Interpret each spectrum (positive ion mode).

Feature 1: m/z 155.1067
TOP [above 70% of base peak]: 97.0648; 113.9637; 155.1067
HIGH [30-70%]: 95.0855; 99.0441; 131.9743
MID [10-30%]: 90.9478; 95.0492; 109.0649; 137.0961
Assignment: C9H15O2+; most likely C9H14O2 as [M+H]+. No structure assigned. (p = 0.85). tR 0.7 min.
Peaks: 155.1067: C9H15O2+ (precursor); 137.0961: C9H13O+ (loss of H2O); 109.0649: C7H9O+ (loss of C2H6O); 99.0441: C5H7O2+ (loss of C4H8); 97.0648: C6H9O+ (loss of C3H6O); 95.0855: C7H11+ (loss of C2H4O2); 95.0492: C6H7O+ (loss of C3H8O)

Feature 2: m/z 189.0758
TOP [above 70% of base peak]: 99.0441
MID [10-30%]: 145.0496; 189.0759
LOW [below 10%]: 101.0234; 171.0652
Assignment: Ion formula probably C8H13O5+. (p = 0.76). tR 0.5 min.
Structure candidates, most likely first: 1,4,7-trioxacycloundecane-8,11-dione, O=C1CCC(=O)OCCOCCO1 as [M+H]+: 0.30; bis(2-hydroxyethyl) butanedioate, O=C(CCC(=O)OCCO)OCCO as [M+H-H2O]+: 0.09; something else: 0.61
Peaks: 189.0759: C8H13O5+ (precursor); 145.0496: C6H9O4+ (loss of C2H4O); 101.0234: C4H5O3+ (loss of C4H8O2); 99.0441: C5H7O2+ (loss of C3H6O3)

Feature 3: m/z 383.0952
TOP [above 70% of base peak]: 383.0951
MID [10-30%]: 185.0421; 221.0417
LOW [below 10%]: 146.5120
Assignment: C15H20NaO10+; most likely C15H20O10 as [M+Na]+. No structure assigned. (p = 0.99). tR 0.8 min.
Structure candidates for C15H20O10 [M+Na]+, most likely first: Glucosyringic acid, COc1cc(C(=O)O)cc(OC)c1OC1OC(CO)C(O)C(O)C1O: 0.14; Benzoic acid + 1O, 2MeO, O-Hex, COc1cc(C(=O)OC2OC(CO)C(O)C(O)C2O)cc(OC)c1O: 0.08; COc1cc(C(=O)OC2OC(CO)C(O)C(O)C2O)cc(O)c1OC: 0.03; something else: 0.75
Peaks: 383.0951: C15H20NaO10+ (precursor); 221.0417: C9H10NaO5+; 185.0421: C6H10NaO5+

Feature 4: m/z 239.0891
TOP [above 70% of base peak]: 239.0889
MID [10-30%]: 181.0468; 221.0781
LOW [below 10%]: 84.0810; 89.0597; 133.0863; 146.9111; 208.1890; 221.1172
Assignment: Neutral losses: H2O to 221.0781. Fragments with one fitting formula: 133.0863 C6H13O3+, 89.0597 C4H9O2+, 84.0810 C5H10N+. Commonly read as 89.0597 (polyethylene glycol unit), though other structures fit. Formula: undetermined. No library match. tR 0.6 min.

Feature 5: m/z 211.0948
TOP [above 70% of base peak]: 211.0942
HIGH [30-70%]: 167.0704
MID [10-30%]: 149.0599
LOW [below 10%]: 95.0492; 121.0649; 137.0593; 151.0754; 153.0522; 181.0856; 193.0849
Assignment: Ion formula probably C9H16NaO4+. This scan alone may not settle the call. tR 0.7 min.

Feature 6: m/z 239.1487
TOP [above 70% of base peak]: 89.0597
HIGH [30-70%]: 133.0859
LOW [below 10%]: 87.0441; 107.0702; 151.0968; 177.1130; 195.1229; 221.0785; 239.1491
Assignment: Likely pentaethylene glycol, OCCOCCOCCOCCOCCO (C10H22O6, [M+H]+). Class: Organooxygen compounds. (p = 0.90). tR 0.9 min.
Structure candidates for C10H22O6 [M+H]+, most likely first: pentaethylene glycol, OCCOCCOCCOCCOCCO: 0.90; something else: 0.10
Peaks: 239.1491: C10H23O6+ (precursor); 133.0859: C6H13O3+ from *CCOCCOCCO; 89.0597: C4H9O2+ from *CCOCCO

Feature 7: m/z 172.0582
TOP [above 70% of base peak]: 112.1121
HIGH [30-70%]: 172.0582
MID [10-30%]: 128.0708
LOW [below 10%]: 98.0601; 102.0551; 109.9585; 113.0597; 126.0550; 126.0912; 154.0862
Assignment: Ion formula C5H11NNaO4+; adduct and structure open. Another ion of the same compound would help confirm this. tR 0.4 min.

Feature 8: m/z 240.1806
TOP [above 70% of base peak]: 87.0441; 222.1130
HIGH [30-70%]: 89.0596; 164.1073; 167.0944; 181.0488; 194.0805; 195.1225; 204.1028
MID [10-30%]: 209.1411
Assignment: Ion formula probably C10H26NO5+. tR 0.5 min.

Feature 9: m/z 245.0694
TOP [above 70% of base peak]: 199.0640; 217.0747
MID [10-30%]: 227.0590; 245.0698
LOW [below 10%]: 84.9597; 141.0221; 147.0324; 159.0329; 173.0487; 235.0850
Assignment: Likely metal adduct ion. (p = 0.85). tR 0.8 min.

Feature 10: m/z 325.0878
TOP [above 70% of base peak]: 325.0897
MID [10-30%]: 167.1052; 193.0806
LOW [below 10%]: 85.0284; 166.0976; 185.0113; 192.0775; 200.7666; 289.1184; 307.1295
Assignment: Fragments with one fitting formula: 85.0284 C4H5O2+. Formula: undetermined. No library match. tR 0.5 min.

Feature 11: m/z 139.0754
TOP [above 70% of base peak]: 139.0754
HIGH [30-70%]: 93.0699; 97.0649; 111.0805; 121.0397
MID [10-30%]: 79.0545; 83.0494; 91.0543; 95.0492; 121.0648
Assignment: Ion formula C8H11O2+; adduct and structure open. (p = 1.00). tR 0.5 min.
Peaks: 139.0754: C8H11O2+ (precursor); 121.0648: C8H9O+ (loss of H2O); 111.0805: C7H11O+ (loss of CO); 97.0649: C6H9O+ (loss of C2H2O); 95.0492: C6H7O+ (loss of C2H4O); 93.0699: C7H9+ (loss of CH2O2); 91.0543: C7H7+ (loss of CH4O2); 83.0494: C5H7O+ (loss of C3H4O); 79.0545: C6H7+ (loss of C2H4O2)

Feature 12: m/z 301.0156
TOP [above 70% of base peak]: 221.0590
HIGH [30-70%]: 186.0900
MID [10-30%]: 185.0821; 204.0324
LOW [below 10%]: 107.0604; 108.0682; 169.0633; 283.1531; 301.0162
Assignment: Neutral losses: SO3 to 221.0590. Tentative formulas, best first: C10H10ClN4O3S+ (score 0.35, explains 93%). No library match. tR 0.6 min.

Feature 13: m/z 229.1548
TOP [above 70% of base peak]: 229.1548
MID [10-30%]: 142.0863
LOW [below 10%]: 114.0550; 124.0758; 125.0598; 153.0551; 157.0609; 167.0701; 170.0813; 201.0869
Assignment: Ion formula probably C11H21N2O3+. (p = 0.50). tR 0.5 min.
Peaks: 229.1548: C11H21N2O3+ (precursor); 170.0813: C8H12NO3+ (loss of C3H9N); 157.0609: C6H9N2O3+ (loss of C5H12); 142.0863: C7H12NO2+ (loss of C4H9NO); 125.0598: C7H9O2+; 124.0758: C7H10NO+; 114.0550: C5H8NO2+

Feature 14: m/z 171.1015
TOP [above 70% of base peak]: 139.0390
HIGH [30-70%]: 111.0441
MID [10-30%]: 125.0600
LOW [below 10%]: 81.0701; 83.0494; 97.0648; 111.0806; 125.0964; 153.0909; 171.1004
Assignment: C9H15O3+; most likely C9H14O3 as [M+H]+. No structure assigned. Some main peaks are unassigned, so the spectrum may be mixed. tR 0.6 min.

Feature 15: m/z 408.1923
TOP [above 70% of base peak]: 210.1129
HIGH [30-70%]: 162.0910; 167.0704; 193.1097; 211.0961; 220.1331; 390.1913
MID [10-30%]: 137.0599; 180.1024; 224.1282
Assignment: Tentative formulas, best first: C23H26N3O4+ (score 0.48, explains 79%). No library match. tR 0.5 min.

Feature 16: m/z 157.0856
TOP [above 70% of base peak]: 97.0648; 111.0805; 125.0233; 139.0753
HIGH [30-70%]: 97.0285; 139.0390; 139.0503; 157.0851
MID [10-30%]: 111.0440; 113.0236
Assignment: C8H13O3+; most likely C8H12O3 as [M+H]+. No structure assigned. (p = 0.80). tR 0.4 min.
Peaks: 157.0851: C8H13O3+ (precursor); 139.0753: C8H11O2+ (loss of H2O); 113.0236: C5H5O3+ (loss of C3H8); 111.0805: C7H11O+ (loss of CH2O2); 111.0440: C6H7O2+ (loss of C2H6O); 97.0648: C6H9O+ (loss of C2H4O2); 97.0285: C5H5O2+ (loss of C3H8O)

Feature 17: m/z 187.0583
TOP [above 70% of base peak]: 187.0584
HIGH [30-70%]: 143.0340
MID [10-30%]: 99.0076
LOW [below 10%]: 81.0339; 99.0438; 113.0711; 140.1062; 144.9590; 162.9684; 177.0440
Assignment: Fragments with one fitting formula: 143.0340 C6H7O4+, 113.0711 C5H9N2O+, 99.0076 C4H3O3+. Formula: undetermined. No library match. tR 0.4 min.

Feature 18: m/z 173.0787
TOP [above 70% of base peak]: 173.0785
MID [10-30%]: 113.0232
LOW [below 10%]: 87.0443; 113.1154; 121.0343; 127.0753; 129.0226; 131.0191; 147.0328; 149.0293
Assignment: Ion formula probably C6H14NaO4+. Another ion of the same compound would help confirm this. tR 0.4 min.

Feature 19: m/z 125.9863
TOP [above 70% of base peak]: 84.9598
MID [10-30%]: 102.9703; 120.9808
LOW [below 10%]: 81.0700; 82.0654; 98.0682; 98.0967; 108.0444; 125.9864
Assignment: Probably not a sample metabolite as such: calcium adduct ion, CaC3H4NO2+. (p = 0.65). tR 0.7 min.

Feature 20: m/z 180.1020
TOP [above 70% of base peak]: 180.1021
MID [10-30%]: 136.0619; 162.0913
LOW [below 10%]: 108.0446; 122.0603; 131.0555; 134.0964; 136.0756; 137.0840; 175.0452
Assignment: C10H14NO2+; most likely C10H13NO2 as [M+H]+. No structure assigned. (p = 0.75). tR 0.5 min.
Structure candidates for C10H13NO2 [M+H]+, most likely first: Maltoxazine, O=C1CCC2=C1N1CCCC1OC2: 0.06; CC(O)=C1CC(=O)C2=C1CCCN2: 0.04; something else: 0.90
Peaks: 180.1021: C10H14NO2+ (precursor); 162.0913: C10H12NO+ (loss of H2O); 137.0840: C8H11NO+•; 136.0756: C8H10NO+ (loss of C2H4O); 134.0964: C9H12N+ (loss of CH2O2); 122.0603: C7H8NO+ (loss of C3H6O); 108.0446: C6H6NO+ (loss of C4H8O)

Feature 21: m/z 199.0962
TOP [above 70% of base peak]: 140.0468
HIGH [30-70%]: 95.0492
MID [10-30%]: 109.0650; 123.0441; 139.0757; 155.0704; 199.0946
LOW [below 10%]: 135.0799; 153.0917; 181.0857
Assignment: C10H15O4+; most likely C10H14O4 as [M+H]+. No structure assigned. This scan alone may not settle the call. (p = 0.74). tR 0.8 min.
Peaks: 199.0946: C10H15O4+ (precursor); 181.0857: C10H13O3+ (loss of H2O); 155.0704: C8H11O3+ (loss of C2H4O); 153.0917: C9H13O2+ (loss of CH2O2); 140.0468: C7H8O3+•; 139.0757: C8H11O2+ (loss of C2H4O2); 135.0799: C9H11O+ (loss of CH2O2 + H2O); 123.0441: C7H7O2+ (loss of C3H8O2); 109.0650: C7H9O+ (loss of C3H6O3); 95.0492: C6H7O+

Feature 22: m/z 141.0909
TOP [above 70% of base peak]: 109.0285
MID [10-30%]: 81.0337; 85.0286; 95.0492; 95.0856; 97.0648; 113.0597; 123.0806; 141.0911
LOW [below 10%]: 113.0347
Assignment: Ion formula C8H13O2+; adduct and structure open. This scan alone may not settle the call. (p = 0.97). tR 0.5 min.
Peaks: 141.0911: C8H13O2+ (precursor); 123.0806: C8H11O+ (loss of H2O); 113.0597: C6H9O2+ (loss of C2H4); 97.0648: C6H9O+ (loss of C2H4O); 95.0856: C7H11+ (loss of CH2O2); 95.0492: C6H7O+ (loss of C2H6O); 85.0286: C4H5O2+ (loss of C4H8); 81.0337: C5H5O+ (loss of C3H8O)

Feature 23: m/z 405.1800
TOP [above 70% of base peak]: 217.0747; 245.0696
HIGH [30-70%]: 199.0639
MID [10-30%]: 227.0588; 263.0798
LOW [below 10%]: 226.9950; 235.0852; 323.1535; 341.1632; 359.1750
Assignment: Tentative formulas, best first: C16H29N4O6S+ (score 0.39, explains 87%); C15H35O8P2+ (score 0.16, explains 90%). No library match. tR 0.9 min.

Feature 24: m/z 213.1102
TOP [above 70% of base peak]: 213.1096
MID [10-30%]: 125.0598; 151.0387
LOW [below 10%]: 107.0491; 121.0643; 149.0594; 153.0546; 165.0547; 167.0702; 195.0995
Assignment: Ion formula probably C9H18NaO4+. This scan alone may not settle the call. tR 0.9 min.

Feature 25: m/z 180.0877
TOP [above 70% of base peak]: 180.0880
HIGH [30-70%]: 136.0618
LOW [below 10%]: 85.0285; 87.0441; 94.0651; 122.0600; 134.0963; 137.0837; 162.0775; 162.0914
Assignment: Ion formula probably C7H10N5O+. (p = 0.61). tR 0.4 min.
Structure candidates for C7H9N5O [M+H]+, most likely first: 2-(6-aminopurin-9-yl)ethanol, Nc1ncnc2c1ncn2CCO: 0.29; 2-(6-imino-7H-purin-1-yl)ethanol, N=c1c2[nH]cnc2ncn1CCO: 0.11; something else: 0.60
Peaks: 180.0880: C7H10N5O+ (precursor); 136.0618: C5H6N5+ (loss of C2H4O)

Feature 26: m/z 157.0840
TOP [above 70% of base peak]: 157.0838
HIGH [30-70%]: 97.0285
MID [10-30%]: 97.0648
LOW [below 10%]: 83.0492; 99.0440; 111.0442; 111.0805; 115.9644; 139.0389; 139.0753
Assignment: Fragments with one fitting formula: 111.0805 C7H11O+, 111.0442 C6H7O2+, 99.0440 C5H7O2+, 97.0648 C6H9O+, 97.0285 C5H5O2+, 83.0492 C5H7O+. Formula: undetermined. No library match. tR 0.6 min.

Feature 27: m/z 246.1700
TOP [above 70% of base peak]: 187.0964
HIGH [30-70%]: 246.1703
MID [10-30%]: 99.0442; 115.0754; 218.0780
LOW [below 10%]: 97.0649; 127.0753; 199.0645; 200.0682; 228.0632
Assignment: C12H24NO4+; most likely C12H24NO4 as [M]+. No structure assigned. Class: Organonitrogen compounds. (p = 0.90). tR 1.0 min.
Peaks: 246.1703: C12H24NO4+ (precursor); 187.0964: C9H15O4+ (loss of C3H9N); 127.0753: C7H11O2+; 115.0754: C6H11O2+; 99.0442: C5H7O2+

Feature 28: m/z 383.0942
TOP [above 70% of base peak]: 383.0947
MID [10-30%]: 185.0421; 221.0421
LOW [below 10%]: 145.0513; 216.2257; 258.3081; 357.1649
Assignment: [M+Na]+ of C15H20O10; probably Benzoic acid + 1O, 2MeO, O-Hex, COc1cc(C(=O)OC2OC(CO)C(O)C(O)C2O)cc(OC)c1O or a near isomer. Class: Tannins. (p = 0.78). tR 0.9 min.
Structure candidates for C15H20O10 [M+Na]+, most likely first: Benzoic acid + 1O, 2MeO, O-Hex, COc1cc(C(=O)OC2OC(CO)C(O)C(O)C2O)cc(OC)c1O: 0.13; Glucosyringic acid, COc1cc(C(=O)O)cc(OC)c1OC1OC(CO)C(O)C(O)C1O: 0.04; something else: 0.83
Peaks: 383.0947: C15H20NaO10+ (precursor); 221.0421: C9H10NaO5+; 185.0421: C6H10NaO5+

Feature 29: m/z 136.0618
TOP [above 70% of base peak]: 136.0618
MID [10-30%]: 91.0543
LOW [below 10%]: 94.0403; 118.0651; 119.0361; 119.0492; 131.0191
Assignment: Ion formula C5H6N5+; adduct and structure open. tR 0.4 min.

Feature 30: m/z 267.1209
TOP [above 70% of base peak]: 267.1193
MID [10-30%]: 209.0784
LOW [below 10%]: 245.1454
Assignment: Ion formula probably C12H20NaO5+. This scan alone may not settle the call. (p = 0.81). tR 0.7 min.
Peaks: 267.1193: C12H20NaO5+ (precursor); 209.0784: C9H14NaO4+ (loss of C3H6O)

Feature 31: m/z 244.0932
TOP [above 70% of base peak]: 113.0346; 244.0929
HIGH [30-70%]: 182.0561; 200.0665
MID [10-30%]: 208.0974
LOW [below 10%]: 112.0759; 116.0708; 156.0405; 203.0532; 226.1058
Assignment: Ion formula probably C9H14N3O5+. This scan alone may not settle the call. (p = 0.75). tR 0.5 min.
Peaks: 244.0929: C9H14N3O5+ (precursor); 200.0665: C7H10N3O4+ (loss of C2H4O); 182.0561: C7H8N3O3+ (loss of C2H6O2); 156.0405: C5H6N3O3+ (loss of C4H8O2); 113.0346: C4H5N2O2+; 112.0759: C6H10NO+

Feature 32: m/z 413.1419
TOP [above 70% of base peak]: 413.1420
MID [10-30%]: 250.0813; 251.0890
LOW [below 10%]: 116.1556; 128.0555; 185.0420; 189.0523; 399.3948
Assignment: [M+Na]+ of C17H26O10; a weak lead is COc1cc(CC(O)CO)cc(OC)c1OC1OC(CO)C(O)C(O)C1O or something close to it. (p = 0.63). tR 0.6 min.
Structure candidates for C17H26O10 [M+Na]+, most likely first: COc1cc(CC(O)CO)cc(OC)c1OC1OC(CO)C(O)C(O)C1O: 0.63; something else: 0.37
Peaks: 413.1420: C17H26NaO10+ (precursor); 251.0890: C11H16NaO5+; 250.0813: C11H15NaO5+•; 189.0523: C9H10NaO3+; 185.0420: C6H10NaO5+

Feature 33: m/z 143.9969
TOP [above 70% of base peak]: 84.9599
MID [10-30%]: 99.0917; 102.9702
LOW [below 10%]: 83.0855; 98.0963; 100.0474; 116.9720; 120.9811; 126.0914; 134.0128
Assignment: Probably not a sample metabolite as such: calcium adduct ion, CaC4H5N2Na+. (p = 0.80). tR 0.8 min.

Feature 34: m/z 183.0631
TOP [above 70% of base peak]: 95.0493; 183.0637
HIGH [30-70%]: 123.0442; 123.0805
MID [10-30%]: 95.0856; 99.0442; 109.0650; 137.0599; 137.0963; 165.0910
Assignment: Fragments with one fitting formula: 99.0442 C5H7O2+. Formula: undetermined. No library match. tR 0.6 min.

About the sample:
Organism listed for the study: Homo sapiens
Acquired on: Q Exactive
Sample: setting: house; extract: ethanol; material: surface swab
Title: Homechem LCMS data
Repository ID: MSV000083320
